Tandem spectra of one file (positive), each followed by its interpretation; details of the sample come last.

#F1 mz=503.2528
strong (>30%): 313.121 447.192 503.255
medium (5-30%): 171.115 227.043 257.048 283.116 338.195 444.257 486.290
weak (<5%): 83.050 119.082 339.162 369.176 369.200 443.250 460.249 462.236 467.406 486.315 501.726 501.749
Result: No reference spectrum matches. Formula: undetermined. Losses from the precursor: C4H8 to 447.192. Low-mass fragments fit 83.050 C5H7O+. RT = 122 s

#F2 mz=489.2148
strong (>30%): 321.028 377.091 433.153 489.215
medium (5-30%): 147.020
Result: Ion formula probably C23H39O7P2+. This ion alone may not settle the call. Estimated probability 0.75. RT = 124 s.
Peak formulas, by exact mass: 147.020: C5H8O3P+; 321.028: C11H15O7P2+; 377.091: C15H23O7P2+; 433.153: C19H31O7P2+; 489.215: C23H39O7P2+ precursor

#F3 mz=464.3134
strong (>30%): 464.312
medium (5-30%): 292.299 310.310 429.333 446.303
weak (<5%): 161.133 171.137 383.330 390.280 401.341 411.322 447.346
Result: Likely the lipid LPE O-18:2 (C23H46NO6P, [M+H]+). Estimated probability 0.86. RT = 133 s.
Peak formulas, by exact mass: 161.133: C12H17+; 171.137: C10H19O2+; 292.299: C20H38N+; 310.310: C20H40NO+; 446.303: C23H45NO5P+; 464.312: C23H47NO6P+ precursor

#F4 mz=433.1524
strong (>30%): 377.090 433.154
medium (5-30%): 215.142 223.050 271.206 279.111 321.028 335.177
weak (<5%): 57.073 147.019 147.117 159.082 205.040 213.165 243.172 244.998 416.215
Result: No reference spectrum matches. Formula: undetermined. Losses from the precursor: C4H8 to 377.090, H3PO4 to 335.177. Low-mass fragments fit 147.117 C11H15+. RT = 122 s

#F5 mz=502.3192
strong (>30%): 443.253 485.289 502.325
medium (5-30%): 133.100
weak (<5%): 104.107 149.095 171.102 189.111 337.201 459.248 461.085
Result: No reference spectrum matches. Formula: undetermined. Low-mass fragments fit 171.102 C9H15O3+, 104.107 C5H14NO+. RT = 117 s

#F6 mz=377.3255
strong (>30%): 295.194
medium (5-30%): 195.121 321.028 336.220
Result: Ion formula C21H45O5+; adduct and structure open. This ion alone may not settle the call. Much of the strong signal is not assigned to this ion. RT = 130 s

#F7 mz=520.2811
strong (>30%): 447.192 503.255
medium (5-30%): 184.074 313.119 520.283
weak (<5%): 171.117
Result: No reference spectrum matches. Tentative formulas, best first: C30H38N3O5+ (84% of fragment height); C25H43N3NaO5S+ (84% of fragment height). Losses from the precursor: NH3 to 503.255. RT = 122 s

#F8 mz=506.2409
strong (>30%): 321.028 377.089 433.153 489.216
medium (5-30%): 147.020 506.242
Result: C23H42NO7P2+; most likely C23H38O7P2 as [M+NH4]+. No structure assigned. Estimated probability 0.81. RT = 133 s.
Ranked candidates for C23H38O7P2 [M+NH4]+: CC(C)(C)c1cc(C(C)(C)C)c(OP2OCC3(CO2)COP(=O)(O)OC3)c(C(C)(C)C)c1 (in silico) 0.18; other 0.82
Peak formulas, by exact mass: 147.020: C5H8O3P+; 321.028: C11H15O7P2+; 433.153: C19H31O7P2+; 489.216: C23H39O7P2+; 506.242: C23H42NO7P2+ precursor

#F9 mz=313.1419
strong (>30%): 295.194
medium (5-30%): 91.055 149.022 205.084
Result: Ion formula probably C19H21O4+. This scan alone may not settle the call. Much of the strong signal is not assigned to this ion. RT = 132 s

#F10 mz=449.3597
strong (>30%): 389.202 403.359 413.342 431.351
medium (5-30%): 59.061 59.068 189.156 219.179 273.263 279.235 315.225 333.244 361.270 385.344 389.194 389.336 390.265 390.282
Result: Ion formula probably C28H49O4+. This ion alone may not settle the call. Estimated probability 0.77. RT = 117 s.
Peak formulas, by exact mass: 333.244: C21H33O3+; 385.344: C27H45O+; 403.359: C27H47O2+; 413.342: C28H45O2+; 431.351: C28H47O3+

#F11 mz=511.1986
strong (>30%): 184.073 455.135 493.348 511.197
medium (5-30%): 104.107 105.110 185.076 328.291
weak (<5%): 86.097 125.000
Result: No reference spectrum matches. Formula: undetermined. Losses from the precursor: C4H8 to 455.135. Low-mass fragments fit 104.107 C5H14NO+. Possible markers: 104.107 (choline). RT = 125 s

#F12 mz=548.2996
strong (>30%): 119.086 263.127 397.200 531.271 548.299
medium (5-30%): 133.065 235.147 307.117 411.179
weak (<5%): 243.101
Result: C33H42NO6+; most likely C33H38O6 as [M+NH4]+. No structure assigned. Estimated probability 0.90. RT = 125 s.
Peak formulas, by exact mass: 119.086: C9H11+; 133.065: C9H9O+; 235.147: C18H19+; 243.101: C15H15O3+; 263.127: C15H19O4+; 307.117: C16H19O6+; 397.200: C24H29O5+; 411.179: C24H27O6+; 548.299: C33H42NO6+ precursor

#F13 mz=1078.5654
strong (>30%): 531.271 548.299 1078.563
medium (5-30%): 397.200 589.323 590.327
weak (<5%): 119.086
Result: Ion formula probably C66H80NO12+. This ion alone may not settle the call. Much of the strong signal is not assigned to this ion. RT = 126 s

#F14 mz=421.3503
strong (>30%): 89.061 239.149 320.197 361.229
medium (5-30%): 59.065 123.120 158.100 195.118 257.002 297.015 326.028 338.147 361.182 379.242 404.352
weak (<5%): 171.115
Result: Ion formula probably C23H49O6+. This scan alone may not settle the call. RT = 124 s

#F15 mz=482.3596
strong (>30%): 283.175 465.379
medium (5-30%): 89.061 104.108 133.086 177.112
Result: Ion formula probably C24H53NO6P+. RT = 119 s

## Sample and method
Source: Homo sapiens
Clinical group: Sudden Infant Death Syndrome
Method: positive mode
Material: postmortem serum
Dataset: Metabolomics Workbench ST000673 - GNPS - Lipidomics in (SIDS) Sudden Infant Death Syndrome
Tags: Metabolomics Workbench, ST000673, MS analysis
